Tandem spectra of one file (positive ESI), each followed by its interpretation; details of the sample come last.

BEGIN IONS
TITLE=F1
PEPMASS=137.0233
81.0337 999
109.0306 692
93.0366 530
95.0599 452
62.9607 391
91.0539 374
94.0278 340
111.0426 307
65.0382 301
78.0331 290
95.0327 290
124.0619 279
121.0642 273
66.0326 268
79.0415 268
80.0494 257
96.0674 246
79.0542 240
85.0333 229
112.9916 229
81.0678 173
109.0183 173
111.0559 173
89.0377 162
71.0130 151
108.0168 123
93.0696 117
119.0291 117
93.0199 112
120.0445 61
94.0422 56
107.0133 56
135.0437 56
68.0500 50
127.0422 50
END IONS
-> Tentative composition C7H5O3+. Some main peaks are unassigned, so the spectrum may be mixed. It comes off at 145 s.

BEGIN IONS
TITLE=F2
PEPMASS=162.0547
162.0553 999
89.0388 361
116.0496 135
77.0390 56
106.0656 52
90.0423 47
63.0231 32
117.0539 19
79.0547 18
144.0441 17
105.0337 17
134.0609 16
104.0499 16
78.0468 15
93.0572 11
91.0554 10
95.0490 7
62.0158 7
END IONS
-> [M+H]+ of C9H7NO2; a weak lead is 2,4-Quinolinediol, Oc1cc(O)c2ccccc2n1 or something close to it. (p = 0.63). It comes off at 138 s.
Peak formulas, by exact mass: 162.0553: C9H8NO2+ (precursor); 144.0441: C9H6NO+; 134.0609: C8H8NO+; 116.0496: C8H6N+; 106.0656: C7H8N+; 105.0337: C7H5O+; 104.0499: C7H6N+; 89.0388: C7H5+; 79.0547: C6H7+; 77.0390: C6H5+; 63.0231: C5H3+
Candidates for C9H7NO2 [M+H]+, with the chance of each: 2,4-Quinolinediol, Oc1cc(O)c2ccccc2n1 (0.39); 2,8-Quinolinediol, O=c1ccc2cccc(O)c2[nH]1 (0.04); none of these (0.57)

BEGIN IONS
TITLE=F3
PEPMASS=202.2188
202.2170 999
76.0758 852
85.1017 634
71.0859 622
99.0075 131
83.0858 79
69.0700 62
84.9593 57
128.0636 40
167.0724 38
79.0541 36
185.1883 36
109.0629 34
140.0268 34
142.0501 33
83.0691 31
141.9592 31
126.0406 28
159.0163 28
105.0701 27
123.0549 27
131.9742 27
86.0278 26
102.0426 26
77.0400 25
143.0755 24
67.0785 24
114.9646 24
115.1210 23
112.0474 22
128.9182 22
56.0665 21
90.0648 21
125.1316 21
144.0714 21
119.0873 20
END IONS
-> Ion C12H28NO+, likely [M+H]+ of C12H27NO; structure open. (p = 0.83). It comes off at 145 s.
Peak formulas, by exact mass: 202.2170: C12H28NO+ (precursor); 85.1017: C6H13+; 83.0858: C6H11+; 76.0758: C3H10NO+; 71.0859: C5H11+; 69.0700: C5H9+

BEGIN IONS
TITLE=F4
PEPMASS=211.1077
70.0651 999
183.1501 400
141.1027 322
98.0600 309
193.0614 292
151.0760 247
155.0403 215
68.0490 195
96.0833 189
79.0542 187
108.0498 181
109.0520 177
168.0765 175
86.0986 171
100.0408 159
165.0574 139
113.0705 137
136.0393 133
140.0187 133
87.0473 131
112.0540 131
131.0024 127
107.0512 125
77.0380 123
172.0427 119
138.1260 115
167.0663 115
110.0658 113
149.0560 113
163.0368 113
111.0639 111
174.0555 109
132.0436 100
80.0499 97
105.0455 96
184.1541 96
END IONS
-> Tentative composition C10H15N2O3+. It comes off at 161 s.

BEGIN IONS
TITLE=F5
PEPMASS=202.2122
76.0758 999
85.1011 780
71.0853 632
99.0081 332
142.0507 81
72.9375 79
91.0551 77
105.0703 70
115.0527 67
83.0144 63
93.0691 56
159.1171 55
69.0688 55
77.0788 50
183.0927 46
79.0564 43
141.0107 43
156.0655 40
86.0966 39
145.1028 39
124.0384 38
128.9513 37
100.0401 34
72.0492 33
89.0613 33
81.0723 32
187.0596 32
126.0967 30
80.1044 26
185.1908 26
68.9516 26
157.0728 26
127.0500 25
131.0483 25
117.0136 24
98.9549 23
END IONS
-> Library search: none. No formula scored well. It comes off at 157 s.

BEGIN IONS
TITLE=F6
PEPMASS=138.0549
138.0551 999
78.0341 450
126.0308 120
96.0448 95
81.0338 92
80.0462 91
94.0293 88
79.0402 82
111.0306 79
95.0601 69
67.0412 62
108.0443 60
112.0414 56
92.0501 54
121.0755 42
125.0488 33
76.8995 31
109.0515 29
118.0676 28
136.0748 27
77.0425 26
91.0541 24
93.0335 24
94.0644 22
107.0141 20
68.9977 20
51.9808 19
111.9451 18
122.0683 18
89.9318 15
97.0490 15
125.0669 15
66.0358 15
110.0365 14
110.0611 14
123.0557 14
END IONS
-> The ion is C7H8NO2+. A better scan would help confirm this. (p = 0.98). It comes off at 149 s.
Peak formulas, by exact mass: 138.0551: C7H8NO2+ (precursor); 111.0306: C5H5NO2+•; 108.0443: C6H6NO+; 96.0448: C5H6NO+; 94.0644: C6H8N+; 94.0293: C5H4NO+; 93.0335: C6H5O+; 92.0501: C6H6N+; 81.0338: C5H5O+; 78.0341: C5H4N+; 68.9977: C3HO2+

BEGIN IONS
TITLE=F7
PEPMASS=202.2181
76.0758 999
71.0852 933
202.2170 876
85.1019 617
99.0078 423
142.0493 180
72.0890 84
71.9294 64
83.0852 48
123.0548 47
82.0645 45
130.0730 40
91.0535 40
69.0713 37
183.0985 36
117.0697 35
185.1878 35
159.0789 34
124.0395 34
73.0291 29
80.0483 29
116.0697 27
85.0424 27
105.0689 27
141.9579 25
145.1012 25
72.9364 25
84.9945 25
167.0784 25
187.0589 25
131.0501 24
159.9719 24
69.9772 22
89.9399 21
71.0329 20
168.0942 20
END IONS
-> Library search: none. No formula scored well. Fragments with one fitting formula: 85.1019 C6H13+, 76.0758 C3H10NO+, 71.0852 C5H11+. It comes off at 155 s.

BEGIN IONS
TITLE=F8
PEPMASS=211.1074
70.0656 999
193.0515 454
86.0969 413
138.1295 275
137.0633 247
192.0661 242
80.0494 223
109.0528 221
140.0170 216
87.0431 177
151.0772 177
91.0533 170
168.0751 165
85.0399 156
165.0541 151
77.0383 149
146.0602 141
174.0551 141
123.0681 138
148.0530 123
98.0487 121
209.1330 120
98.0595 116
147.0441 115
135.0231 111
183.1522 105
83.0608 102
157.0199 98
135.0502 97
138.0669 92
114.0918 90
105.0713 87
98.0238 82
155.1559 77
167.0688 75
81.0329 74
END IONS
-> Tentative composition C10H15N2O3+. (p = 0.71). It comes off at 160 s.
Peak formulas, by exact mass: 165.0541: C9H9O3+; 148.0530: C9H8O2+•; 147.0441: C9H7O2+; 146.0602: C9H8NO+; 123.0681: C7H9NO+•; 114.0918: C6H12NO+; 109.0528: C6H7NO+•; 98.0595: C5H8NO+; 98.0238: C4H4NO2+; 86.0969: C5H12N+; 85.0399: C3H5N2O+; 83.0608: C4H7N2+; 81.0329: C5H5O+; 80.0494: C5H6N+; 77.0383: C6H5+; 70.0656: C4H8N+

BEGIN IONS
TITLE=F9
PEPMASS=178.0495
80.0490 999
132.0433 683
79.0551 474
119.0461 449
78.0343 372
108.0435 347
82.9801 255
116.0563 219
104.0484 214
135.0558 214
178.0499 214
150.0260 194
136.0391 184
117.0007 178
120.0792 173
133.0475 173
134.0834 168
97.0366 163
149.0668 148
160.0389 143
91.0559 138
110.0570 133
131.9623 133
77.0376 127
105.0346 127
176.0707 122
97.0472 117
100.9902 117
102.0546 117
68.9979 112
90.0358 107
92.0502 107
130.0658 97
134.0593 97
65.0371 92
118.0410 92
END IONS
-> Ion C9H8NO3+, likely [M+H]+ of C9H7NO3; structure open. It comes off at 174 s.

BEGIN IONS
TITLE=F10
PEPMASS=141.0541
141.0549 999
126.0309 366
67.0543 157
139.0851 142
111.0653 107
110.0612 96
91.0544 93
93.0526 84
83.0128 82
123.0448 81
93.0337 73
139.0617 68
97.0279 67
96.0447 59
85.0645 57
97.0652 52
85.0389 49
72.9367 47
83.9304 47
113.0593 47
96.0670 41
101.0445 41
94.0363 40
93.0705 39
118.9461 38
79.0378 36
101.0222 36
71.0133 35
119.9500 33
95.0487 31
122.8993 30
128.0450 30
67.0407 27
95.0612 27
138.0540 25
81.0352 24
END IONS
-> The ion is C7H9O3+. It comes off at 164 s.

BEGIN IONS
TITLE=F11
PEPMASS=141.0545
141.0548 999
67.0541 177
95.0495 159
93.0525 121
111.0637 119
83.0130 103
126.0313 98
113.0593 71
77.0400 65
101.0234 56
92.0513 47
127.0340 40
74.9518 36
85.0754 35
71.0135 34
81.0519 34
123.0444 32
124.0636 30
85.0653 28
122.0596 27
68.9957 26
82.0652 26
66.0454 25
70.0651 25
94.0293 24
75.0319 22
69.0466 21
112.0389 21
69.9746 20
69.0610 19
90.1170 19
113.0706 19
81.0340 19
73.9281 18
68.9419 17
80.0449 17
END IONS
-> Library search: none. No formula scored well. Precursor loses CO to 113.0593, CH2O2 to 95.0495, CH4S to 93.0525, C2H2O3 to 67.0541. Fragments with one fitting formula: 123.0444 C7H7O2+, 112.0389 C5H6NO2+, 101.0234 C4H5O3+, 95.0495 C6H7O+, 94.0293 C5H4NO+, 85.0653 C5H9O+, 83.0130 C4H3O2+, 81.0340 C5H5O+, 71.0135 C3H3O2+, 67.0541 C5H7+. It comes off at 167 s.

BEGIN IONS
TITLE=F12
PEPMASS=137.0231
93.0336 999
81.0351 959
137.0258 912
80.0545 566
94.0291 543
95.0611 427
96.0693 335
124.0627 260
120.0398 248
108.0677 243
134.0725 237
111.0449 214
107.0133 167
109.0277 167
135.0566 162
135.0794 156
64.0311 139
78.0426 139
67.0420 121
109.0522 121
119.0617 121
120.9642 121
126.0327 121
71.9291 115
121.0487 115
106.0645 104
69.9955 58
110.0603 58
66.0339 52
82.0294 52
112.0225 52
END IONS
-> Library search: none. No formula scored well. Precursor loses CO to 109.0277, CH2O to 107.0133, CO2 to 93.0336. It comes off at 144 s.

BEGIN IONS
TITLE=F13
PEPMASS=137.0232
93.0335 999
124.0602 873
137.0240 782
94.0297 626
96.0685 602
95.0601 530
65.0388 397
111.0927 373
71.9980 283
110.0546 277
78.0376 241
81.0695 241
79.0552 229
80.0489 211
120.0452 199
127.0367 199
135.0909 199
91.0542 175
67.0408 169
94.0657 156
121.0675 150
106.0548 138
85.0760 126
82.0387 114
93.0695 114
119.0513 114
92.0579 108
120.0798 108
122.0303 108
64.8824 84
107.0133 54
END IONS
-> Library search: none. No formula scored well. Precursor loses CO2 to 93.0335. Fragments with one fitting formula: 65.0388 C5H5+. It comes off at 140 s.

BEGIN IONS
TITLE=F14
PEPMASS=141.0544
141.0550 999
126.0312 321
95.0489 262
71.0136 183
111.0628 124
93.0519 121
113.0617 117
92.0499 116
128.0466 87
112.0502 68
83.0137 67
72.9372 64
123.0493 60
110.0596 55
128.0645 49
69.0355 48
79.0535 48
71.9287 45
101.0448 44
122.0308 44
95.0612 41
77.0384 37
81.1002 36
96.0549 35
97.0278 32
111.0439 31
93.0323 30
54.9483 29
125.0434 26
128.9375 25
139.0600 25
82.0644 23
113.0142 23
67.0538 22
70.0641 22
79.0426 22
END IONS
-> [M+H]+ of C7H8O3; best candidate, uncertain: Ethyl maltol, CCc1occc(=O)c1O. It comes off at 168 s.

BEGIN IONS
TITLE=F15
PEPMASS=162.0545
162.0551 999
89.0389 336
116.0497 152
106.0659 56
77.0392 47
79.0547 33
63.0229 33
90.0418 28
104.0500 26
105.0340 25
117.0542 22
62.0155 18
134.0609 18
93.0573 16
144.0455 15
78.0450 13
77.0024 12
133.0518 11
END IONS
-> [M+H]+ of C9H7NO2; a weak lead is 2,4-Quinolinediol, Oc1cc(O)c2ccccc2n1 or something close to it. (p = 0.64). It comes off at 143 s.
Peak formulas, by exact mass: 162.0551: C9H8NO2+ (precursor); 134.0609: C8H8NO+; 116.0497: C8H6N+; 106.0659: C7H8N+; 105.0340: C7H5O+; 104.0500: C7H6N+; 89.0389: C7H5+; 79.0547: C6H7+; 77.0392: C6H5+; 63.0229: C5H3+
Candidates for C9H7NO2 [M+H]+, with the chance of each: 2,4-Quinolinediol, Oc1cc(O)c2ccccc2n1 (0.39); 2,8-Quinolinediol, O=c1ccc2cccc(O)c2[nH]1 (0.04); none of these (0.57)

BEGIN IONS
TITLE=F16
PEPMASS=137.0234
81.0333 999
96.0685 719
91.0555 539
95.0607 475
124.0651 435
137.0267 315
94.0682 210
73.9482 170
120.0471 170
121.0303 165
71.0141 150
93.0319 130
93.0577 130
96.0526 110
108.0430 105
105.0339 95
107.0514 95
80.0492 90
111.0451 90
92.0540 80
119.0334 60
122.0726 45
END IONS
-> Tentative composition C7H5O3+. A better scan would help confirm this. Some main peaks are unassigned, so the spectrum may be mixed. It comes off at 135 s.

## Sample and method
Sample origin: Penicillium chrysogenum
Mass spectrometer: impact II
Preparation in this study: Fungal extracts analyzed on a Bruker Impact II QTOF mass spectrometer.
Study design: A set of extracts from Amazonian fungal strains (endophytes, soil and sediment fungi) analyzed by LC-MS on an Impact II instrument. Runs are different species, with no treatment groups.
Material: fungal extract
Data set: Set of Amazonian fungal strains part 3
